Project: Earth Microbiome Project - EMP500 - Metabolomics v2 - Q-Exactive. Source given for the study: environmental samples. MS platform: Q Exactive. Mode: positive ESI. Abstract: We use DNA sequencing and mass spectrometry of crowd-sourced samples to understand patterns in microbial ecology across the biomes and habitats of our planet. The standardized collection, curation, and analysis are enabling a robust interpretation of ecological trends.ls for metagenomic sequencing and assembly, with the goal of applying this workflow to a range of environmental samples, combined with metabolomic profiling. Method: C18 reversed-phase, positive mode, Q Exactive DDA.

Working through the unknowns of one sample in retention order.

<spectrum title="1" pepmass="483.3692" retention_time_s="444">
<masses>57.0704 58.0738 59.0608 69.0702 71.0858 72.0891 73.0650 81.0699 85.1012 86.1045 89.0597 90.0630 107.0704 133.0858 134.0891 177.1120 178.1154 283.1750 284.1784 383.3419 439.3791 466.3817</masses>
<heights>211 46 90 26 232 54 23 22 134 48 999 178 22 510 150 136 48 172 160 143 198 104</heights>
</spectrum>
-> Precursor loses CO2 to 439.3791. By mass alone: 133.0858 C6H13O3+, 89.0597 C4H9O2+, 85.1012 C6H13+, 71.0858 C5H11+.

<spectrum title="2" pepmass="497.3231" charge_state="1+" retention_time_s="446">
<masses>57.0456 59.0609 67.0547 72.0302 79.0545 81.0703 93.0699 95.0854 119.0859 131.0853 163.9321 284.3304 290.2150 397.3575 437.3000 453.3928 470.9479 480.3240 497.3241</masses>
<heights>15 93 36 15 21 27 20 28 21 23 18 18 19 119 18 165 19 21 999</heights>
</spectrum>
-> Composition C24H50O8P+; not identified further. This scan alone may not settle the call.

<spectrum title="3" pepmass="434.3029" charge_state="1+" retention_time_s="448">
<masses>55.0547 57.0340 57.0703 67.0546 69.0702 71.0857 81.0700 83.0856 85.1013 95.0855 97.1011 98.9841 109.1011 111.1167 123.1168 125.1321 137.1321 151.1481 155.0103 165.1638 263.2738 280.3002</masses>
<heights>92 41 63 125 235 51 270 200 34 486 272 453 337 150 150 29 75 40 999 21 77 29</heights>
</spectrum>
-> Tentative formulas, best first: C22H45NO5P+ 0.58. If right, neutral C22H44NO5P, [M+H]+. Assuming C22H45NO5P+: fragments: 263.2738 C19H35+, 155.0103 C3H8O5P+, 151.1481 C11H19+, 137.1321 C10H17+, 123.1168 C9H15+, 111.1167 C8H15+, 109.1011 C8H13+, 98.9841 H4O4P+, 97.1011 C7H13+, 95.0855 C7H11+, 83.0856 C6H11+, 81.0700 C6H9+, 71.0857 C5H11+, 69.0702 C5H9+, 67.0546 C5H7+, 57.0703 C4H9+, 57.0340 C3H5O+, 55.0547 C4H7+.

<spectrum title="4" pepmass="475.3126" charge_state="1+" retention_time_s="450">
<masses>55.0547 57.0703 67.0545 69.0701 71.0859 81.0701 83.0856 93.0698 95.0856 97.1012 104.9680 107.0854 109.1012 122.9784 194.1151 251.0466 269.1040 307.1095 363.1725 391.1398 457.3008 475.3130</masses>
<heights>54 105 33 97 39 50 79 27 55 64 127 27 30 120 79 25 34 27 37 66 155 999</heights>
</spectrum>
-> Precursor loses H2O to 457.3008. By mass alone: 109.1012 C8H13+, 107.0854 C8H11+, 97.1012 C7H13+, 95.0856 C7H11+, 93.0698 C7H9+, 83.0856 C6H11+, 81.0701 C6H9+, 71.0859 C5H11+, 69.0701 C5H9+, 67.0545 C5H7+.

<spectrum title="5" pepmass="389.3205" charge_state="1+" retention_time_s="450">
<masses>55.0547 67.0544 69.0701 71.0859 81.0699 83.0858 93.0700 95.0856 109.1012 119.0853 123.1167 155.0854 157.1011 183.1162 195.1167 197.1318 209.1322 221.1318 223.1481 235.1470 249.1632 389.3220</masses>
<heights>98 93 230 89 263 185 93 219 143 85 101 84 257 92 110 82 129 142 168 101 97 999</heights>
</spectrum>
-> Tentative formulas, best first: C29H41+ 0.71. Assuming C29H41+: peaks explained: 249.1632 C19H21+, 235.1470 C18H19+, 223.1481 C17H19+, 221.1318 C17H17+, 209.1322 C16H17+, 197.1318 C15H17+, 195.1167 C15H15+, 183.1162 C14H15+, 157.1011 C12H13+, 155.0854 C12H11+, 123.1167 C9H15+, 119.0853 C9H11+, 109.1012 C8H13+, 95.0856 C7H11+, 93.0700 C7H9+, 83.0858 C6H11+, 81.0699 C6H9+, 71.0859 C5H11+, 69.0701 C5H9+, 67.0544 C5H7+, 55.0547 C4H7+.

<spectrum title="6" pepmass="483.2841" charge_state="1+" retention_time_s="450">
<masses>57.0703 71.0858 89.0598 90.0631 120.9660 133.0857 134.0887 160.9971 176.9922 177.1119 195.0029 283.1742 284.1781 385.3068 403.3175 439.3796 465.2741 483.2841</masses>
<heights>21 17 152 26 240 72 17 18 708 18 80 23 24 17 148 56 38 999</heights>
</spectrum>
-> Precursor loses HPO3 to 403.3175. By mass alone: 133.0857 C6H13O3+, 89.0598 C4H9O2+.

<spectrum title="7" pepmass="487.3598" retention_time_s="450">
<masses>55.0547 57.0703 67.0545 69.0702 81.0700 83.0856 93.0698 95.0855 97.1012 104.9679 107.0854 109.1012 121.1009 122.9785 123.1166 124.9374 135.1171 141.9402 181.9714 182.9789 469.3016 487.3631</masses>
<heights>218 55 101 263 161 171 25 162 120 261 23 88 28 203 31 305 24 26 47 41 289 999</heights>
<label>"C4H7+" "C4H9+" "C5H7+" "C5H9+" "C6H9+" "C6H11+" "C7H9+" "C7H11+" "C7H13+" "" "C8H11+" "C8H13+" "" "" "C9H15+" "" "C10H15+" "" "" "" "" "C25H52NaO7+ (precursor)"</label>
</spectrum>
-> Likely formula C25H52O7 ([M+Na]+, ion C25H52NaO7+). Likely class: Organooxygen compounds. This ion alone may not settle the call. Confidence 0.90.

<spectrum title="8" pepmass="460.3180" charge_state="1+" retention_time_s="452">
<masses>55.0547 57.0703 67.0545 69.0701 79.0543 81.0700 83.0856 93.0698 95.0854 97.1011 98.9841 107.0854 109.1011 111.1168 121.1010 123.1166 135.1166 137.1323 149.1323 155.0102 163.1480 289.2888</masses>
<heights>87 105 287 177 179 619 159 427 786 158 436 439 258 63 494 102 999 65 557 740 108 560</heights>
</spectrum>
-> By mass alone: 163.1480 C12H19+, 149.1323 C11H17+, 137.1323 C10H17+, 135.1166 C10H15+, 123.1166 C9H15+, 111.1168 C8H15+, 109.1011 C8H13+, 107.0854 C8H11+, 97.1011 C7H13+, 95.0854 C7H11+, 93.0698 C7H9+, 83.0856 C6H11+, 81.0700 C6H9+, 79.0543 C6H7+, 69.0701 C5H9+, 67.0545 C5H7+, 57.0703 C4H9+. Tentative formulas, best first: C24H47NO5P+ 0.29.

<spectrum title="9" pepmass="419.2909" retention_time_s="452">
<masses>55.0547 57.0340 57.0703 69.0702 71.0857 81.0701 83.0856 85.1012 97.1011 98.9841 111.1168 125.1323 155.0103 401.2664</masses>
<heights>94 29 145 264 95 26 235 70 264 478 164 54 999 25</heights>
<label>"C4H7+" "" "C4H9+" "C5H9+" "C5H11+" "" "C6H11+" "C6H13+" "C7H13+" "" "C8H15+" "C9H17+" "" ""</label>
</spectrum>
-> Tentative composition C27H40NaO2+. This ion alone may not settle the call. Confidence 0.67.

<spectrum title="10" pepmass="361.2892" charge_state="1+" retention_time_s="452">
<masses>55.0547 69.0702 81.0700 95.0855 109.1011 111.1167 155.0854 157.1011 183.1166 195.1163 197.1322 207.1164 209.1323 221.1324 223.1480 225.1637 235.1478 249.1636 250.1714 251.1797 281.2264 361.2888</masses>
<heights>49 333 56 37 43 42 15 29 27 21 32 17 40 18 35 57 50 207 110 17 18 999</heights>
<label>"C4H7+" "C5H9+" "C6H9+" "C7H11+" "C8H13+" "C8H15+" "C12H11+" "C12H13+" "C14H15+" "C15H15+" "C15H17+" "C16H15+" "C16H17+" "C17H17+" "C17H19+" "C17H21+" "C18H19+" "C19H21+" "C19H22+•" "C19H23+" "C21H29+ (C6H8 lost)" "C27H37+ (precursor)"</label>
</spectrum>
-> Tentative composition C27H37+. Confidence 0.78.

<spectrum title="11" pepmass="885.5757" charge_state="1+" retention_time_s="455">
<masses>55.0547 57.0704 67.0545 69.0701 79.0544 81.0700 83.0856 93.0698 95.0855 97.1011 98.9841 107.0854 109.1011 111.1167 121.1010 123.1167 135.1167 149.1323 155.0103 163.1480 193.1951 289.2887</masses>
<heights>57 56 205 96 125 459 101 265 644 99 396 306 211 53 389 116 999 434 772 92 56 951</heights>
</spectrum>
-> By mass alone: 163.1480 C12H19+, 149.1323 C11H17+, 135.1167 C10H15+, 123.1167 C9H15+, 111.1167 C8H15+, 109.1011 C8H13+, 107.0854 C8H11+, 97.1011 C7H13+, 95.0855 C7H11+, 93.0698 C7H9+, 83.0856 C6H11+, 81.0700 C6H9+, 79.0544 C6H7+, 69.0701 C5H9+, 67.0545 C5H7+, 55.0547 C4H7+.

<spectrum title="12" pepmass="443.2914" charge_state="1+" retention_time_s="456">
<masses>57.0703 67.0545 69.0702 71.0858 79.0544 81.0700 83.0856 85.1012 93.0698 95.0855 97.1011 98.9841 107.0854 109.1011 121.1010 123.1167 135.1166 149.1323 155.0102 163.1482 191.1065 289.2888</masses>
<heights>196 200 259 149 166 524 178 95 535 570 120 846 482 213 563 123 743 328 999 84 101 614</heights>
<label>"C4H9+" "C5H7+" "C5H9+" "C5H11+" "C6H7+" "C6H9+" "C6H11+" "C6H13+" "C7H9+" "C7H11+" "C7H13+" "" "C8H11+" "C8H13+" "" "C9H15+" "C10H15+" "C11H17+" "" "C12H19+" "C12H15O2+" "C21H37+"</label>
</spectrum>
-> Tentative composition C29H40NaO2+. This ion alone may not settle the call. Confidence 0.90.

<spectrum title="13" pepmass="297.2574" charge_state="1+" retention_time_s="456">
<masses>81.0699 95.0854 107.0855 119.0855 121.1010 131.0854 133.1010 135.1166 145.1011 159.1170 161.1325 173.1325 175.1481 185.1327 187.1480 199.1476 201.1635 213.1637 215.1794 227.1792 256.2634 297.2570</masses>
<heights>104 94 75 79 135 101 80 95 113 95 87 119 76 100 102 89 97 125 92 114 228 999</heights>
<label>"C6H9+" "C7H11+" "C8H11+" "C9H11+" "" "C10H11+" "C10H13+" "C10H15+" "C11H13+" "C12H15+" "C12H17+" "C13H17+" "C13H19+" "C14H17+" "C14H19+" "C15H19+ (C7H14 lost)" "C15H21+ (C7H12 lost)" "C16H21+ (C6H12 lost)" "C16H23+ (C6H10 lost)" "C17H23+ (C5H10 lost)" "" "C22H33+ (precursor)"</label>
</spectrum>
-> Composition C22H33+; not identified further. Confidence 0.92.

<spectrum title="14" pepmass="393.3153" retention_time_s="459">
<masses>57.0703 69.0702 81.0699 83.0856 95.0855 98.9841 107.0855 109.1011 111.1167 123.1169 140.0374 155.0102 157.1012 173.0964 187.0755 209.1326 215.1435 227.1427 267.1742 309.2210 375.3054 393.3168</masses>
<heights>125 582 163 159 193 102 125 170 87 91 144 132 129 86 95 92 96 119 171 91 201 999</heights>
<label>"C4H9+" "C5H9+" "C6H9+" "C6H11+" "C7H11+" "" "C8H11+" "C8H13+" "C8H15+" "C9H15+" "" "" "C12H13+" "C12H13O+" "" "C16H17+" "C15H19O+" "C16H19O+" "C19H23O+" "C22H29O+ (C6H12 lost)" "C28H39+ (H2O lost)" "C28H41O+ (precursor)"</label>
</spectrum>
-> Composition C28H41O+; not identified further. This scan alone may not settle the call. Confidence 0.95.

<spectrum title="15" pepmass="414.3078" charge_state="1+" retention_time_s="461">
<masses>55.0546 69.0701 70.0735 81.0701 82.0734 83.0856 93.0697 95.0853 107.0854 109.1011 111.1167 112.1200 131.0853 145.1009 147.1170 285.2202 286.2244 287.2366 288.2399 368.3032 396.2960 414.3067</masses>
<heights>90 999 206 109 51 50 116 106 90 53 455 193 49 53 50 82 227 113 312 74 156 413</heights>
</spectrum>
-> By mass alone: 147.1170 C11H15+, 145.1009 C11H13+, 111.1167 C8H15+, 109.1011 C8H13+, 107.0854 C8H11+, 95.0853 C7H11+, 93.0697 C7H9+, 81.0701 C6H9+, 69.0701 C5H9+, 55.0546 C4H7+.

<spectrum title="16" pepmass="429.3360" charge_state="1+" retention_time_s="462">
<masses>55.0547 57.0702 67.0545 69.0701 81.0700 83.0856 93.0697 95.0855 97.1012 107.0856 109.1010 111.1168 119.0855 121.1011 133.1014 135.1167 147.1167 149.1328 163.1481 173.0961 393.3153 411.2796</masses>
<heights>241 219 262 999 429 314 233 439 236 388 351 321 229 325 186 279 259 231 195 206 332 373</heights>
<label>"C4H7+" "C4H9+" "C5H7+" "C5H9+" "C6H9+" "C6H11+" "C7H9+" "C7H11+" "C7H13+" "C8H11+" "C8H13+" "C8H15+" "C9H11+" "" "C10H13+" "C10H15+" "C11H15+" "C11H17+" "C12H19+" "C12H13O+" "C28H41O+ (2 H2O lost)" ""</label>
</spectrum>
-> Likely formula C28H44O3 ([M+H]+, ion C28H45O3+). This scan alone may not settle the call. Confidence 0.74.

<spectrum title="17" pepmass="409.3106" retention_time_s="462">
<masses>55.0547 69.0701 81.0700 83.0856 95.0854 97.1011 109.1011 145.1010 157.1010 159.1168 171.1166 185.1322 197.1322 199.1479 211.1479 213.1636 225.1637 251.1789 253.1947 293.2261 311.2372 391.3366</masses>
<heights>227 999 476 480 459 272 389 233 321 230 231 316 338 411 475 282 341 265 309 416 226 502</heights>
<label>"C4H7+" "C5H9+" "C6H9+" "C6H11+" "C7H11+" "C7H13+" "C8H13+" "C11H13+" "C12H13+" "C12H15+" "C13H15+" "C14H17+" "C15H17+" "C15H19+" "C16H19+" "C16H21+" "C17H21+" "C19H23+" "C19H25+" "C22H29+" "C22H31O+ (C6H10O lost)" ""</label>
</spectrum>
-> Composition C28H41O2+; not identified further. This scan alone may not settle the call. Confidence 0.94.

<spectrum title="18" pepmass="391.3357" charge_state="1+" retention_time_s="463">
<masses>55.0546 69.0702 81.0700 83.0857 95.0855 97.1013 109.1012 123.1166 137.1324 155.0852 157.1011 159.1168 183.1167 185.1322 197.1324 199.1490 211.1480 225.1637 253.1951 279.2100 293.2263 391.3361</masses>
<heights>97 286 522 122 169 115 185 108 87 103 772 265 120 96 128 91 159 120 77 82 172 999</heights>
<label>"C4H7+" "C5H9+" "C6H9+" "C6H11+" "C7H11+" "C7H13+" "C8H13+" "C9H15+" "C10H17+" "C12H11+" "C12H13+" "C12H15+" "C14H15+" "C14H17+" "C15H17+" "" "C16H19+" "C17H21+" "C19H25+" "C21H27+" "C22H29+ (C7H14 lost)" "C29H43+ (precursor)"</label>
</spectrum>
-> Tentative composition C29H43+. Likely class: Steroids and steroid derivatives. Confidence 0.76.

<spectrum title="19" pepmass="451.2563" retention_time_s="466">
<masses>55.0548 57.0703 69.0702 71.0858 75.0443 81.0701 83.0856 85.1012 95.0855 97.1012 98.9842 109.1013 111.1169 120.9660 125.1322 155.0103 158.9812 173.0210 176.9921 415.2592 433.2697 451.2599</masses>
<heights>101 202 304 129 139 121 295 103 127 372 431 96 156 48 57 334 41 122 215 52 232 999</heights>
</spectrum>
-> By mass alone: 125.1322 C9H17+, 111.1169 C8H15+, 109.1013 C8H13+, 97.1012 C7H13+, 95.0855 C7H11+, 85.1012 C6H13+, 83.0856 C6H11+, 81.0701 C6H9+, 75.0443 C3H7O2+, 71.0858 C5H11+, 69.0702 C5H9+, 57.0703 C4H9+. Tentative formulas, best first: C25H36N2NaO4+ 0.09.

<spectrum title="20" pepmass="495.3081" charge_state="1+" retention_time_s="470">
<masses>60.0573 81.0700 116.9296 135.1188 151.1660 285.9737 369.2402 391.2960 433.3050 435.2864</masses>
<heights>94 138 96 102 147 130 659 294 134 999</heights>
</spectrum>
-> Precursor loses C2H4O2 to 435.2864. By mass alone: 81.0700 C6H9+. Tentative formulas, best first: C24H48O8P+ 0.44.

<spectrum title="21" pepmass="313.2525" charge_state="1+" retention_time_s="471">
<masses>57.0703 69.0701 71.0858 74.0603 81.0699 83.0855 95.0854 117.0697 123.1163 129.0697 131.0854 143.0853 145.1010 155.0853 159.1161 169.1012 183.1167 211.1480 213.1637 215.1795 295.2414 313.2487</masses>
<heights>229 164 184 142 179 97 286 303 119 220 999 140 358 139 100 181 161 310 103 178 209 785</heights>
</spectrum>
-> Precursor loses H2O to 295.2414. By mass alone: 169.1012 C13H13+, 155.0853 C12H11+, 145.1010 C11H13+, 143.0853 C11H11+, 131.0854 C10H11+, 129.0697 C10H9+, 123.1163 C9H15+, 117.0697 C9H9+, 95.0854 C7H11+, 83.0855 C6H11+, 81.0699 C6H9+, 74.0603 C3H8NO+, 71.0858 C5H11+, 69.0701 C5H9+.

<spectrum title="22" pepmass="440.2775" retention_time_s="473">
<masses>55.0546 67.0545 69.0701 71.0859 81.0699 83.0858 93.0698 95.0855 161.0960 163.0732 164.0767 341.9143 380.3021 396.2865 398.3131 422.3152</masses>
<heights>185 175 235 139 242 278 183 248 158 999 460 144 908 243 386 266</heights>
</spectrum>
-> Precursor loses CO2 to 396.2865. By mass alone: 95.0855 C7H11+, 93.0698 C7H9+, 83.0858 C6H11+, 81.0699 C6H9+, 71.0859 C5H11+, 69.0701 C5H9+, 67.0545 C5H7+, 55.0546 C4H7+.
